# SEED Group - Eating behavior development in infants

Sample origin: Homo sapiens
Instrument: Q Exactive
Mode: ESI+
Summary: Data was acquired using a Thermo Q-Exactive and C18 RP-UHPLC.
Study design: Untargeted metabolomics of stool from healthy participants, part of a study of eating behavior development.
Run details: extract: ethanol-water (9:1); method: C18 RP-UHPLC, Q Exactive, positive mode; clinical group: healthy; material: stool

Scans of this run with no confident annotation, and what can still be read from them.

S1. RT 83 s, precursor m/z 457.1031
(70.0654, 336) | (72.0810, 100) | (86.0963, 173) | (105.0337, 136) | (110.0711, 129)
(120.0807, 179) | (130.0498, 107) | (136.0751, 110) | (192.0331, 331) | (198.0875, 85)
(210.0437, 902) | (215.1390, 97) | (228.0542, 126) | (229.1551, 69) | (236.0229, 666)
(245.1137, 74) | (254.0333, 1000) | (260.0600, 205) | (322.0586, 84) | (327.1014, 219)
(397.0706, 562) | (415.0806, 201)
Low-mass fragments fit 130.0498 C5H8NO3+, 120.0807 C8H10N+, 110.0711 C5H8N3+, 86.0963 C5H12N+, 72.0810 C4H10N+, 70.0654 C4H8N+.

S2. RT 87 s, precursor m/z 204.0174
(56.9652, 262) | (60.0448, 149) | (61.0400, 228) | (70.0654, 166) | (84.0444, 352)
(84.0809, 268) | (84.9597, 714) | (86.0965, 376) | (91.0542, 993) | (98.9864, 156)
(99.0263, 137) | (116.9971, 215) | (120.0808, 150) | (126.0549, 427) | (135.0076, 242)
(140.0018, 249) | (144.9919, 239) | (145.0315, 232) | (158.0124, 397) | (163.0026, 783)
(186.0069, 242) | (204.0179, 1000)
Probably not a sample metabolite as such: calcium adduct ion, CaC5H10NO5+. (p = 0.57)

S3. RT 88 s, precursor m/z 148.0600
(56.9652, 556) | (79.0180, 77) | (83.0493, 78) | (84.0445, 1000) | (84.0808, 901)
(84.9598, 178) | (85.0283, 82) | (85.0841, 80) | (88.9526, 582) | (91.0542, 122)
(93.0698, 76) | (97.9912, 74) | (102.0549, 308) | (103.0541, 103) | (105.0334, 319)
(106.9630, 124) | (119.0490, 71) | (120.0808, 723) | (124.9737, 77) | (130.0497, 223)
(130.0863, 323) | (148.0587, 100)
C5H10NO4+; most likely C5H9NO4 as [M+H]+. No structure assigned.

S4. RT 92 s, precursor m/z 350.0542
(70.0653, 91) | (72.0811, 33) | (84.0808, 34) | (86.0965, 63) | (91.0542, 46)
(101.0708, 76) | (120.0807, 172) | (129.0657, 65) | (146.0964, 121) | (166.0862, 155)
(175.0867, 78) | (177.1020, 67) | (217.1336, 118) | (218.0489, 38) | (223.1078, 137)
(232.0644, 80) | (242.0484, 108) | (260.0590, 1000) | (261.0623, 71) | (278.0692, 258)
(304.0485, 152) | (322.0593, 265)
Neutral losses: CO to 322.0593, CH2O2 to 304.0485. Low-mass fragments fit 146.0964 C10H12N+, 129.0657 C5H9N2O2+, 120.0807 C8H10N+, 101.0708 C4H9N2O+, 86.0965 C5H12N+, 70.0653 C4H8N+. Tentative formulas, best first: C13H12N5O5S+ (score 0.22, explains 86%).

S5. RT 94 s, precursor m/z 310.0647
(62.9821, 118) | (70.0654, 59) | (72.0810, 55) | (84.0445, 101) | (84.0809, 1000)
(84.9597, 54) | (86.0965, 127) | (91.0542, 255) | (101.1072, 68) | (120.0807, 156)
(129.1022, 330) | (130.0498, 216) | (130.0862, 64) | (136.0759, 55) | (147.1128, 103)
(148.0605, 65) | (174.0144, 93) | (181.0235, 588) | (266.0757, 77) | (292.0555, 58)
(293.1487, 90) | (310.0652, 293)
Neutral losses: C5H7NO3 to 181.0235. Low-mass fragments fit 148.0605 C5H10NO4+, 130.0862 C6H12NO2+, 130.0498 C5H8NO3+, 101.1072 C5H13N2+, 91.0542 C7H7+, 86.0965 C5H12N+, 84.0809 C5H10N+, 84.0445 C4H6NO+, 72.0810 C4H10N+, 70.0654 C4H8N+. Tentative formulas, best first: C10H13N3NaO7+ (score 0.12, explains 84%).

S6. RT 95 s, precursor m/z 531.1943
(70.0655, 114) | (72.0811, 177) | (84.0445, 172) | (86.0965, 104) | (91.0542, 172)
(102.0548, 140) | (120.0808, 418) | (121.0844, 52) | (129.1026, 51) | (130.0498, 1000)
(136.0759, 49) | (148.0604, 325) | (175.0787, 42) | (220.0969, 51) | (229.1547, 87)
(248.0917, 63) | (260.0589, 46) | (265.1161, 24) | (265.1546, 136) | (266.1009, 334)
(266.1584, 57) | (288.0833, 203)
Low-mass fragments fit 130.0498 C5H8NO3+, 129.1026 C6H13N2O+, 120.0808 C8H10N+, 102.0548 C4H8NO2+, 91.0542 C7H7+, 86.0965 C5H12N+, 84.0445 C4H6NO+, 72.0811 C4H10N+, 70.0655 C4H8N+.

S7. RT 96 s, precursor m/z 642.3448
(70.0654, 567) C4H8N+ | (72.0811, 32) | (74.0603, 30) | (86.0963, 31) | (101.0710, 25)
(110.0711, 31) | (116.0706, 28) | (127.0864, 173) C6H11N2O+ | (136.0753, 23) | (155.0814, 298) C7H11N2O2+
(171.1129, 27) | (173.1286, 268) C8H17N2O2+ | (181.0957, 26) | (187.1076, 1000) C8H15N2O3+ | (201.1230, 148) C9H17N2O3+
(238.1184, 26) | (244.1292, 323) C10H18N3O4+ | (252.1340, 34) | (302.1683, 24) | (341.1818, 797)
(342.1848, 35) | (442.2296, 106) C19H32N5O7+
C28H48N7O10+; most likely C28H47N7O10 as [M+H]+. No structure assigned. Likely class: Polypeptides. (p = 0.88).
Structure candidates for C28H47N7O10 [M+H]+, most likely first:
  CC(NC(=O)C1CCCN1C(=O)CNC(=O)C1CCCN1C(=O)C(NC(=O)C(NC(=O)C(N)C(C)O)C(C)C)C(C)O)C(=O)O (in silico) (14%)
  none of these (86%)

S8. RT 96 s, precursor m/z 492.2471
(70.0654, 318) C4H8N+ | (72.0810, 618) C4H10N+ | (84.0444, 512) C4H6NO+ | (86.0965, 670) C5H12N+ | (101.0709, 553) C4H9N2O+
(102.0550, 258) C4H8NO2+ | (104.0527, 453) C4H10NS+ | (120.0804, 298) C8H10N+ | (127.0865, 334) C6H11N2O+ | (130.0495, 270) C5H8NO3+
(169.0968, 342) C8H13N2O2+ | (172.1155, 500) C9H18NS+ | (186.1237, 1000) C8H16N3O2+ | (213.0868, 449) C9H13N2O4+ | (214.1186, 337) C9H16N3O3+
(217.1367, 742) C10H21N2OS+ | (230.1133, 887) C9H16N3O4+ | (231.0973, 554) C9H15N2O5+ | (248.1243, 302) C9H18N3O5+ | (260.0588, 446)
(261.0892, 483) | (322.0602, 261)
Ion formula probably C20H38N5O7S+. (p = 0.51)

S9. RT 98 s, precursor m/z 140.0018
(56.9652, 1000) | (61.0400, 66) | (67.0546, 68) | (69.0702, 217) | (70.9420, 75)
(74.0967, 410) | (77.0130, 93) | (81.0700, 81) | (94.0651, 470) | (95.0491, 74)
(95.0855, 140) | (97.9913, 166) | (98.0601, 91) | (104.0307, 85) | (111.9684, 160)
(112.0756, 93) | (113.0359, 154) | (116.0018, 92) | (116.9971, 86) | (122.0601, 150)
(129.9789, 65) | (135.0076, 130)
Neutral losses: C2H2O to 97.9913.

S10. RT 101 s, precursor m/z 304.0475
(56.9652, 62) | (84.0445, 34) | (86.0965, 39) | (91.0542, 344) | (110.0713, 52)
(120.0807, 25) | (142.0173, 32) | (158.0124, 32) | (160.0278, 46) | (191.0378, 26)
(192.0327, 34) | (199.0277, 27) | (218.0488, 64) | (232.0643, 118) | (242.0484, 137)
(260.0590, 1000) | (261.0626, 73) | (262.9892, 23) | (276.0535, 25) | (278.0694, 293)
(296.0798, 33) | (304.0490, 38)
Neutral losses: CO2 to 260.0590. Tentative formulas, best first: C14H11ClN3O3+ (score 0.70, explains 75%); C11H14NO7S+ (score 0.30, explains 71%). If right, neutral C14H10ClN3O3, [M+H]+. Assuming C14H11ClN3O3+: main product ions: 260.0590 C13H11ClN3O+, 242.0484 C13H9ClN3+, 232.0643 C12H11ClN3+, 91.0542 C7H7+.

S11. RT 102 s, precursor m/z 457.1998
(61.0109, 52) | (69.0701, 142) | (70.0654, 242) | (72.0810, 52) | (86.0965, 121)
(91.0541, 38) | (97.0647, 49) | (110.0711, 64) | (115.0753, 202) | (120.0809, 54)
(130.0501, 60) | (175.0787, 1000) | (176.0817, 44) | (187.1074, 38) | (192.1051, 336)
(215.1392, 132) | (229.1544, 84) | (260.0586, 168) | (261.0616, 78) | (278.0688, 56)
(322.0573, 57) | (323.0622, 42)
Low-mass fragments fit 130.0501 C5H8NO3+, 120.0809 C8H10N+, 115.0753 C6H11O2+, 110.0711 C5H8N3+, 86.0965 C5H12N+, 72.0810 C4H10N+, 70.0654 C4H8N+, 69.0701 C5H9+.

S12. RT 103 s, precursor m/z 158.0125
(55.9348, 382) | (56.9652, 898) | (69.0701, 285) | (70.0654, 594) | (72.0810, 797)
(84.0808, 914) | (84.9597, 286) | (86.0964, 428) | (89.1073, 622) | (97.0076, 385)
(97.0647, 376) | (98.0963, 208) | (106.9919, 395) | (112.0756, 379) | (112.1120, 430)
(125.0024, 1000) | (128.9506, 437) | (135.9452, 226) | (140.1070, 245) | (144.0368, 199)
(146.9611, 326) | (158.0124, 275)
Not annotated.

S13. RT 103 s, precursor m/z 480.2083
(70.0654, 448) C4H8N+ | (72.0810, 256) C4H10N+ | (84.0446, 400) C4H6NO+ | (84.0810, 266) C5H10N+ | (86.0963, 403) C5H12N+
(89.0710, 205) C3H9N2O+ | (91.0543, 220) C7H7+ | (102.0548, 239) C4H8NO2+ | (110.0710, 206) C5H8N3+ | (120.0807, 1000) C8H10N+
(129.0657, 325) C5H9N2O2+ | (129.1019, 347) C6H13N2O+ | (130.0499, 222) C5H8NO3+ | (136.0762, 389) C8H10NO+ | (166.0862, 519) C9H12NO2+
(173.0922, 219) C7H13N2O3+ | (183.0759, 205) C8H11N2O3+ | (195.0906, 264) C13H11N2+ | (200.1031, 255) C8H14N3O3+ | (260.0591, 307)
(285.1220, 336) | (315.1285, 196) C12H19N4O6+
Ion formula probably C21H30N5O8+. (p = 0.57)

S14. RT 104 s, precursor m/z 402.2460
(60.0561, 99) | (70.0654, 603) C4H8N+ | (72.0810, 298) C4H10N+ | (84.0807, 93) C5H10N+ | (86.0965, 733) C5H12N+
(88.0392, 82) C3H6NO2+ | (89.0599, 100) C4H9O2+ | (91.0542, 88) C7H7+ | (112.0867, 93) C5H10N3+ | (112.1122, 81) C7H14N+
(116.0706, 168) C5H10NO2+ | (121.0285, 99) C7H5O2+ | (129.1022, 137) C6H13N2O+ | (155.1178, 133) C8H15N2O+ | (158.0923, 148) C6H12N3O2+
(175.1189, 637) C6H15N4O2+ | (183.1123, 114) C9H15N2O2+ | (200.1391, 313) C9H18N3O2+ | (229.1548, 145) C11H21N2O3+ | (285.0269, 96)
(385.2188, 153) C16H29N6O5+ | (402.2462, 1000) precursor
C16H32N7O5+; most likely C16H31N7O5 as [M+H]+. No structure assigned. (p = 0.96).
Structure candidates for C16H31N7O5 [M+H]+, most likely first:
  Asn-Leu-Arg, CC(C)CC(NC(=O)C(N)CC(N)=O)C(=O)NC(CCCN=C(N)N)C(=O)O (10%)
  asparagylisoleucylarginine, CCC(C)C(NC(=O)C(N)CC(N)=O)C(=O)NC(CCCN=C(N)N)C(=O)O (7%)
  none of these (83%)

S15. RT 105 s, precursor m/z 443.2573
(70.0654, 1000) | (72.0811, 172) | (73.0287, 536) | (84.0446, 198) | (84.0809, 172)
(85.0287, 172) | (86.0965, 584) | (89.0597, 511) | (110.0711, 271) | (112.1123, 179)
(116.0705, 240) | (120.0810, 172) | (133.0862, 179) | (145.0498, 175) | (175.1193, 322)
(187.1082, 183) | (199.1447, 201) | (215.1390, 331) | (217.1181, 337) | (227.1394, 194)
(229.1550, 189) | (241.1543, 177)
Low-mass fragments fit 120.0810 C8H10N+, 116.0705 C5H10NO2+, 112.1123 C7H14N+, 110.0711 C5H8N3+, 89.0597 C4H9O2+, 86.0965 C5H12N+, 85.0287 C4H5O2+, 84.0809 C5H10N+, 84.0446 C4H6NO+, 73.0287 C3H5O2+, 72.0811 C4H10N+, 70.0654 C4H8N+. Tentative formulas, best first: C22H39N2O5S+ (score 0.11, explains 90%).

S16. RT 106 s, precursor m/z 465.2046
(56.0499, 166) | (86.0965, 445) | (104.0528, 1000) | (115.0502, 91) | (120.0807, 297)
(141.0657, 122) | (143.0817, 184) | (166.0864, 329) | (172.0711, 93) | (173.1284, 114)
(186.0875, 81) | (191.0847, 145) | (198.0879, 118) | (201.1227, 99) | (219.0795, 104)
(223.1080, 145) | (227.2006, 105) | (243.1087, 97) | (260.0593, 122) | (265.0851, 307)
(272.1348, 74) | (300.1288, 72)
Low-mass fragments fit 173.1284 C8H17N2O2+, 172.0711 C6H10N3O3+, 143.0817 C6H11N2O2+, 141.0657 C6H9N2O2+, 120.0807 C8H10N+, 115.0502 C4H7N2O2+, 86.0965 C5H12N+, 56.0499 C3H6N+. Tentative formulas, best first: C23H33N2O6S+ (score 0.24, explains 89%).

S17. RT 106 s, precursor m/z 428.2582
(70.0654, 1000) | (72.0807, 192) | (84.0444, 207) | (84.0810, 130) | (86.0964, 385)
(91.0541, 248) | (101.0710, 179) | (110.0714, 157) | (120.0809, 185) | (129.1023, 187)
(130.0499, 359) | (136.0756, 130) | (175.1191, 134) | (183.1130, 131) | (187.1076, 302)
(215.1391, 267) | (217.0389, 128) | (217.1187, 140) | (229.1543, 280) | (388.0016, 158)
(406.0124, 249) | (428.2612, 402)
Low-mass fragments fit 136.0756 C8H10NO+, 130.0499 C5H8NO3+, 129.1023 C6H13N2O+, 120.0809 C8H10N+, 101.0710 C4H9N2O+, 91.0541 C7H7+, 86.0964 C5H12N+, 84.0810 C5H10N+, 84.0444 C4H6NO+, 72.0807 C4H10N+, 70.0654 C4H8N+.

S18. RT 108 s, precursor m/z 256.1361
(56.9652, 143) | (69.0701, 169) C5H9+ | (70.0654, 351) C4H8N+ | (72.0810, 302) C4H10N+ | (84.0444, 145) C4H6NO+
(84.0809, 357) C5H10N+ | (84.9597, 449) | (86.0965, 450) C5H12N+ | (89.0597, 962) | (91.0542, 973) C7H7+
(93.0698, 746) C7H9+ | (98.0964, 280) C6H12N+ | (107.0855, 704) C8H11+ | (129.1023, 193) | (133.0859, 630)
(135.1167, 1000) C10H15+ | (158.9277, 187) | (176.9383, 269) | (204.9330, 270) | (232.9281, 639)
(239.1488, 497) | (250.9384, 335)
C13H22NO2S+; most likely C13H21NO2S as [M+H]+. No structure assigned. (p = 0.80).
Structure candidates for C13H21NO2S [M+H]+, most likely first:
  3-(1-adamantylsulfanyl)-2-aminopropanoic acid, NC(CSC12CC3CC(CC(C3)C1)C2)C(=O)O (21%)
  none of these (79%)

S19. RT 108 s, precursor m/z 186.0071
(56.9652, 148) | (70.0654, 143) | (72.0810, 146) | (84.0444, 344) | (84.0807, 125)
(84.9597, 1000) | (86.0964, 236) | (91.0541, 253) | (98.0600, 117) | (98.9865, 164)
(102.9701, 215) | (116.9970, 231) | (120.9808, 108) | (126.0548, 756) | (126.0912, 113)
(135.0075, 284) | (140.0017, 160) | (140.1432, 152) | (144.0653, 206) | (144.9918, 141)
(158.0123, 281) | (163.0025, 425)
Neutral losses: CO to 158.0123, CH2O2 to 140.0017, C5H7NO3 to 56.9652.

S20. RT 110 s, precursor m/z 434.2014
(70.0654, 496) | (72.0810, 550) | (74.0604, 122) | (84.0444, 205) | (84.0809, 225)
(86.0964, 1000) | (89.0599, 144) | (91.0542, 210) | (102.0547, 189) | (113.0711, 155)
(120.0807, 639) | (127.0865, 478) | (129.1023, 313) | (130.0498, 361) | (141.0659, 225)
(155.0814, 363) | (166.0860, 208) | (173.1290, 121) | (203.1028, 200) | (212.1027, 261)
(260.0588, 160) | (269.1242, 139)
Low-mass fragments fit 155.0814 C7H11N2O2+, 141.0659 C6H9N2O2+, 130.0498 C5H8NO3+, 129.1023 C6H13N2O+, 127.0865 C6H11N2O+, 120.0807 C8H10N+, 113.0711 C5H9N2O+, 102.0547 C4H8NO2+, 91.0542 C7H7+, 89.0599 C4H9O2+, 86.0964 C5H12N+, 84.0809 C5H10N+, 84.0444 C4H6NO+, 74.0604 C3H8NO+, 72.0810 C4H10N+, 70.0654 C4H8N+.

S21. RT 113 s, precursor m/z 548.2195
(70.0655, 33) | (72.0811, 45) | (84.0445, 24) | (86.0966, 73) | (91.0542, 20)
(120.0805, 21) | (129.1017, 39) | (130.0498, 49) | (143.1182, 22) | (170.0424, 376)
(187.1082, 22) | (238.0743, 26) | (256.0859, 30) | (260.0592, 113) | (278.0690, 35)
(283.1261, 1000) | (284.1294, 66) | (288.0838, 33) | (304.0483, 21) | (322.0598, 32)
Low-mass fragments fit 86.0966 C5H12N+.

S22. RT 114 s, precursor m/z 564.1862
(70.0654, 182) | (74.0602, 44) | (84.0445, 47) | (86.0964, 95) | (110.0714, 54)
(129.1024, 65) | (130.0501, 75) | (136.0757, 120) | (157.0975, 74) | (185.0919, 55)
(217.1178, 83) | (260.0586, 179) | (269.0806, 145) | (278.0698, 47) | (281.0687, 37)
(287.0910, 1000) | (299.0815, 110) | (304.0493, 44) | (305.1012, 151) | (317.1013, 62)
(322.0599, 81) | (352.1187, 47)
Low-mass fragments fit 157.0975 C7H13N2O2+, 136.0757 C8H10NO+, 130.0501 C5H8NO3+, 129.1024 C6H13N2O+, 86.0964 C5H12N+, 70.0654 C4H8N+. Tentative formulas, best first: C31H26N5O6+ (score 0.19, explains 100%).
